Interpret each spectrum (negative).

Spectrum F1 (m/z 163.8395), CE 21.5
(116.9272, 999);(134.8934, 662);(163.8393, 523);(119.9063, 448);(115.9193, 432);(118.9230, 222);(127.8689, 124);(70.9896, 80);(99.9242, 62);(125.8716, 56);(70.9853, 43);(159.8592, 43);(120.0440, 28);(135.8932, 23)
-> Likely inorganic or metal-containing ion. (p = 0.80) The spectrum may be mixed. tR 0.5 min.

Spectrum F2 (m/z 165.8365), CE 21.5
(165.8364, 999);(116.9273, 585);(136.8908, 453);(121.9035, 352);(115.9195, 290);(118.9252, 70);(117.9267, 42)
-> Likely inorganic or metal-containing ion. (p = 0.80) The spectrum may be mixed. tR 0.5 min.

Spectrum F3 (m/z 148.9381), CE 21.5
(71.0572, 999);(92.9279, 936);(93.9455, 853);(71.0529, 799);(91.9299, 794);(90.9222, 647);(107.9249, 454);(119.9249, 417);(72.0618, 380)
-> Likely inorganic or metal-containing ion. (p = 0.80) The spectrum may be mixed. tR 0.7 min.

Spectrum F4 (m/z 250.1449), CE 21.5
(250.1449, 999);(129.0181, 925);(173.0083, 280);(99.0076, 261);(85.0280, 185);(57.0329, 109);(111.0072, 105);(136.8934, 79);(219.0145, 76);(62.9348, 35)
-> Likely inorganic or metal-containing ion. A better scan would help confirm this. (p = 0.78) The spectrum may be mixed. tR 0.8 min.

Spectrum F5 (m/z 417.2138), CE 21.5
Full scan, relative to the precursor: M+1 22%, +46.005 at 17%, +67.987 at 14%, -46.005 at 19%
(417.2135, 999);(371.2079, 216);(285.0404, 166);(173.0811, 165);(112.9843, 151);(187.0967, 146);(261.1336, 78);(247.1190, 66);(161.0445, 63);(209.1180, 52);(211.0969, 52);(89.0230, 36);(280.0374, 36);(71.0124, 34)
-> Losses from the precursor: CH2O2 to 371.2079. tR 1.0 min.

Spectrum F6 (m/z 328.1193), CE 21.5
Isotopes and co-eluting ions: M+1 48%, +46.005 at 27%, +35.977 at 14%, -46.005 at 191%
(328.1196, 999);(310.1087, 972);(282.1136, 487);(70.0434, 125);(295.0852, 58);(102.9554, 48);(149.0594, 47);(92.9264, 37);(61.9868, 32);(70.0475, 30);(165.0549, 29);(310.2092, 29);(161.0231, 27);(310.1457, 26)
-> Losses from the precursor: H2O to 310.1087, CH2O2 to 282.1136. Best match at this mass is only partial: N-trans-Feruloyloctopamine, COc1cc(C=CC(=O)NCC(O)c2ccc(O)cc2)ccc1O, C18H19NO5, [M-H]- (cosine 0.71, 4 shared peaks). tR 1.0 min.

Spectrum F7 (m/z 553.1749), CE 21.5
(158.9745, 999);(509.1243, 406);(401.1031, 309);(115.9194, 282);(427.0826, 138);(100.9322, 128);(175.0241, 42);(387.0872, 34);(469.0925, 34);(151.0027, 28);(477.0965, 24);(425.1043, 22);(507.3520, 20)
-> Tentative formulas, best first: C25H28F3N4O5S-, score 0.27. The spectrum may be mixed. tR 1.1 min.

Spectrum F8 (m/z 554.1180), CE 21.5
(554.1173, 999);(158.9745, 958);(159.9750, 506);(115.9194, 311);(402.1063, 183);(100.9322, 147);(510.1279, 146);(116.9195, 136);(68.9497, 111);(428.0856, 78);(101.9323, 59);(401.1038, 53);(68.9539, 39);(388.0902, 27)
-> Tentative composition C31H21O10-. The selected precursor is its M+1 isotope peak. The spectrum may be mixed. tR 1.1 min.

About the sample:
Organism or sample type: Solanum lycopersicum
Acquired on: Thermo Q Exactive Plus Orbitrap
Strain: Moneymaker
Method: C30 reversed phase, negative mode
Extract: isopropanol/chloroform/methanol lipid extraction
Treatment: hypoxia (48 h waterlogging)
Material: roots
Dataset: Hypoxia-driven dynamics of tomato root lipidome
